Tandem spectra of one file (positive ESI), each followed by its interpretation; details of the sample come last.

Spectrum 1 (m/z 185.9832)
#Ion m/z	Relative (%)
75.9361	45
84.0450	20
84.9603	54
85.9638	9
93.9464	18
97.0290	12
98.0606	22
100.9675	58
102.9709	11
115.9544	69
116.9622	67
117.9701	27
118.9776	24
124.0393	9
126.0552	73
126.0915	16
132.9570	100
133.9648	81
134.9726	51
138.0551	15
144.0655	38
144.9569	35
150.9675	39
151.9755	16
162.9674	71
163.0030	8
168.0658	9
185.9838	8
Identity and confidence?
Likely inorganic or metal-containing ion. Estimated probability 0.80. Elutes at 13.3 min.

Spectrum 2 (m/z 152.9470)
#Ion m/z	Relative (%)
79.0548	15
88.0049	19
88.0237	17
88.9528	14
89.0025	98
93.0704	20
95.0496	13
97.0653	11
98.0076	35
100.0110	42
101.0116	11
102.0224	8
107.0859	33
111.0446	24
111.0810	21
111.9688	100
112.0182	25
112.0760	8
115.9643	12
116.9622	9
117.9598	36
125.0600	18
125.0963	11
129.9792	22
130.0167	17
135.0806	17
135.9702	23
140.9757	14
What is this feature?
Not annotated. Elutes at 13.3 min.

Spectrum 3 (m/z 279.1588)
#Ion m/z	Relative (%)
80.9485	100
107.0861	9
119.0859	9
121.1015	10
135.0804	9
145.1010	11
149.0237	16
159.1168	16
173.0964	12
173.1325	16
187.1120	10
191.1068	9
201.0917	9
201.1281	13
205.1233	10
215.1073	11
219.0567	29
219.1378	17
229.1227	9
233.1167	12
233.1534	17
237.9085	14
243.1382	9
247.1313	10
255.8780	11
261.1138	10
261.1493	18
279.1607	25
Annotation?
Likely formula C16H22O4 ([M+H]+, ion C16H23O4+). Elutes at 13.3 min.

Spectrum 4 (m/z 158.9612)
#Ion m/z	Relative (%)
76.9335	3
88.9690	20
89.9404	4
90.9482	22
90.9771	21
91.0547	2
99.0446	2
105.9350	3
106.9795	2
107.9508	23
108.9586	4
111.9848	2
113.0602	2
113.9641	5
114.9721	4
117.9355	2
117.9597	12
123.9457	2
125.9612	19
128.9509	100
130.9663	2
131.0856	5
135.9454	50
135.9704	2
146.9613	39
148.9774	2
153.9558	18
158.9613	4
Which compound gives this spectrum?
Likely inorganic or metal-containing ion. Estimated probability 0.80. Elutes at 13.3 min.

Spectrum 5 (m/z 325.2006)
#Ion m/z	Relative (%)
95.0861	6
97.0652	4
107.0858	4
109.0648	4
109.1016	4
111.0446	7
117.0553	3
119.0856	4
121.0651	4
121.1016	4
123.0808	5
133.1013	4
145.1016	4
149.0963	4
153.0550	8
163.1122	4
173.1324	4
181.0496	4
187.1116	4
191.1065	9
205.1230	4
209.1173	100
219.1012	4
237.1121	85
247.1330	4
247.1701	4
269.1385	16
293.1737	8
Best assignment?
Likely formula C18H28O5 ([M+H]+, ion C18H29O5+). Estimated probability 0.80. Elutes at 13.3 min.
Fragment ions: 95.0861 C7H11+ | 97.0652 C6H9O+ | 107.0858 C8H11+ | 111.0446 C6H7O2+ | 119.0856 C9H11+ | 123.0808 C8H11O+ | 145.1016 C11H13+ | 153.0550 C8H9O3+ | 181.0496 C9H9O4+ | 191.1065 C12H15O2+ | 209.1173 C12H17O3+ | 237.1121 C13H17O4+ | 247.1330 C15H19O3+ | 269.1385 C14H21O5+

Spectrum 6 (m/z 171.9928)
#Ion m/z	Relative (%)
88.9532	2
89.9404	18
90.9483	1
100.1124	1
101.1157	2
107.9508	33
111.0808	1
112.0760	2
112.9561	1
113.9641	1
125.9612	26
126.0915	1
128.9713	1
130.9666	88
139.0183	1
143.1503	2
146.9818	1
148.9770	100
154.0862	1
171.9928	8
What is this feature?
Likely inorganic or metal-containing ion. Estimated probability 0.80. Elutes at 13.3 min.

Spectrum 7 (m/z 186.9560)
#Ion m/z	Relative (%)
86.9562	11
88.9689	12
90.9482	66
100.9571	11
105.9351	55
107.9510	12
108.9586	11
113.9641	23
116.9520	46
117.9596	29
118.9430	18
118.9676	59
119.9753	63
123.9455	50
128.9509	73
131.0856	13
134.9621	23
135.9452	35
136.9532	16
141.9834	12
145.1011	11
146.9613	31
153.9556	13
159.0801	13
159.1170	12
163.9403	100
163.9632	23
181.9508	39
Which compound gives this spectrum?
Likely inorganic or metal-containing ion. Estimated probability 0.80. Elutes at 13.3 min.

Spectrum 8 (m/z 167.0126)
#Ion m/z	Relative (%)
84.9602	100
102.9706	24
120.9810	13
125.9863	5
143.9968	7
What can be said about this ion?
Likely inorganic or metal-containing ion. Estimated probability 0.80. Elutes at 13.3 min.

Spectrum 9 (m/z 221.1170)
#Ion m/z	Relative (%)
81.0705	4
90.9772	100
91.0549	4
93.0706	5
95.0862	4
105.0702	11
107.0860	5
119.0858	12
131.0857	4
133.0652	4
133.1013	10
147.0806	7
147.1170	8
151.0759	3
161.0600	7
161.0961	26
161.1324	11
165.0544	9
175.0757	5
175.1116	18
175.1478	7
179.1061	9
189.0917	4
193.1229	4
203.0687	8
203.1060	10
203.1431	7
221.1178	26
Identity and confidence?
Ion formula C13H17O3+; adduct and structure open. Elutes at 13.3 min.

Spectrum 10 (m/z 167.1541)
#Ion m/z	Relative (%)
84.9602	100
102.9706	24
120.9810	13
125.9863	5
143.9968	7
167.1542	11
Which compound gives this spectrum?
Likely inorganic or metal-containing ion. A better scan would help confirm this. Estimated probability 0.78. Elutes at 13.3 min.

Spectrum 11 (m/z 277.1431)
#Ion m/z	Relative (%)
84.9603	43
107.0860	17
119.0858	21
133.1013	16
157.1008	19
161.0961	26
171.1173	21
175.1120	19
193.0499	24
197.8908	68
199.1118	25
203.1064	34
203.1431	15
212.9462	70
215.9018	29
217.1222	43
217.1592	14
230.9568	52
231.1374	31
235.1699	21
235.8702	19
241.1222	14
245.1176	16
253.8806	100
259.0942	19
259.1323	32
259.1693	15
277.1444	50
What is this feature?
Best ion formula, uncertain: C16H21O4+. Estimated probability 0.65. Elutes at 13.3 min.
Fragment ions: 107.0860 C8H11+ | 119.0858 C9H11+ | 157.1008 C12H13+ | 161.0961 C11H13O+ | 171.1173 C13H15+ | 175.1120 C12H15O+ | 193.0499 C10H9O4+ | 199.1118 C14H15O+ | 203.1064 C13H15O2+ | 203.1431 C14H19O+ | 217.1222 C14H17O2+ | 231.1374 C15H19O2+ | 241.1222 C16H17O2+ | 245.1176 C15H17O3+ | 259.1323 C16H19O3+ | 277.1444 C16H21O4+ (precursor)

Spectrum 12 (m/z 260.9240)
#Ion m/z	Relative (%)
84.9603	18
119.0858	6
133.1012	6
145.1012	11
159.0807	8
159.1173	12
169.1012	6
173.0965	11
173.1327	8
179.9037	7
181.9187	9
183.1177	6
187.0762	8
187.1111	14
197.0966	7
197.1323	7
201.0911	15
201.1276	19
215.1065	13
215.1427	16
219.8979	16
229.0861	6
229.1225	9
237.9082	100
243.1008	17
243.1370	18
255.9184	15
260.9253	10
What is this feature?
Likely inorganic or metal-containing ion. A better scan would help confirm this. Estimated probability 0.78. Elutes at 13.3 min.

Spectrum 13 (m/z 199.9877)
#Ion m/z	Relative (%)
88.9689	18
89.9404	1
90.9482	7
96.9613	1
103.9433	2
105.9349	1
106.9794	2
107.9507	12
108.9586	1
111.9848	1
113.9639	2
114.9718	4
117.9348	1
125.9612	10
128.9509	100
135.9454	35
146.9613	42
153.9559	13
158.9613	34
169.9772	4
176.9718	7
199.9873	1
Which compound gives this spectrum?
Likely inorganic or metal-containing ion. Estimated probability 0.80. Elutes at 13.4 min.

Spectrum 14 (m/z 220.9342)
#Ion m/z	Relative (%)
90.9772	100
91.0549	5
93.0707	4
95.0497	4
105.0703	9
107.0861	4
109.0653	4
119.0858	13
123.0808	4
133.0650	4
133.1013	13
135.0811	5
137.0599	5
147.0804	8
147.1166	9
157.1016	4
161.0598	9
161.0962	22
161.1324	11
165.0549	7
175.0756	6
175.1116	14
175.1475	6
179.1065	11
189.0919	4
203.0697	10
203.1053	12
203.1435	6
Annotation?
No annotation. Elutes at 13.4 min.

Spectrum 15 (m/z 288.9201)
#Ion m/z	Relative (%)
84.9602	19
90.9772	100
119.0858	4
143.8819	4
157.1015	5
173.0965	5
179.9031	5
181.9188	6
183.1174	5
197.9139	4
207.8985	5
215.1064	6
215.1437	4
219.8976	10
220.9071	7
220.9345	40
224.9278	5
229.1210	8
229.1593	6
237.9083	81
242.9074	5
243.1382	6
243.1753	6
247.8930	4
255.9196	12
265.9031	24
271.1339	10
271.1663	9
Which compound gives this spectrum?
Likely inorganic or metal-containing ion. Estimated probability 0.80. Elutes at 13.4 min.

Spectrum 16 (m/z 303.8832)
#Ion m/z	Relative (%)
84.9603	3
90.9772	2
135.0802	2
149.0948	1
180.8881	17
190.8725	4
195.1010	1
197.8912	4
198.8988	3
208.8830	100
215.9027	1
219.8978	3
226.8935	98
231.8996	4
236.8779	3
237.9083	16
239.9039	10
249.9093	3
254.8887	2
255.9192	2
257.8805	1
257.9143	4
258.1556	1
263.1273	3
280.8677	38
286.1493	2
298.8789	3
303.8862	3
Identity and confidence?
Likely inorganic or metal-containing ion. Estimated probability 0.80. Elutes at 13.4 min.

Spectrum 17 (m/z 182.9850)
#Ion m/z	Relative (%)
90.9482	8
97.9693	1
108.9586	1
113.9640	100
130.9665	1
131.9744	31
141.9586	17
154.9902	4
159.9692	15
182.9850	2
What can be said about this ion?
Likely inorganic or metal-containing ion. Estimated probability 0.80. Elutes at 13.4 min.

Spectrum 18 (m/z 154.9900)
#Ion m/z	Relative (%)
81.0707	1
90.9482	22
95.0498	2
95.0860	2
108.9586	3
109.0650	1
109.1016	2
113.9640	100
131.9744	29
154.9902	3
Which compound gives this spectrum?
Reads as iron adduct ion (FeC4H7N2O+). Estimated probability 0.92. Elutes at 13.4 min.

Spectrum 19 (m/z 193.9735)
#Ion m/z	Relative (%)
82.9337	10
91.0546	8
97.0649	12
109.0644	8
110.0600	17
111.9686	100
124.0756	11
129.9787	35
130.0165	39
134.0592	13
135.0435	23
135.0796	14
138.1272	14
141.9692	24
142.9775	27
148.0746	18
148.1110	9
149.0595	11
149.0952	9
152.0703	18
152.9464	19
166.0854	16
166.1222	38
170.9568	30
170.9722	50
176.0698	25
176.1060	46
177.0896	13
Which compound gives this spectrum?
Likely inorganic or metal-containing ion. A better scan would help confirm this. Estimated probability 0.78. Elutes at 13.4 min.

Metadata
Source given for the study: environmental samples
MS platform: Q Exactive
Preparation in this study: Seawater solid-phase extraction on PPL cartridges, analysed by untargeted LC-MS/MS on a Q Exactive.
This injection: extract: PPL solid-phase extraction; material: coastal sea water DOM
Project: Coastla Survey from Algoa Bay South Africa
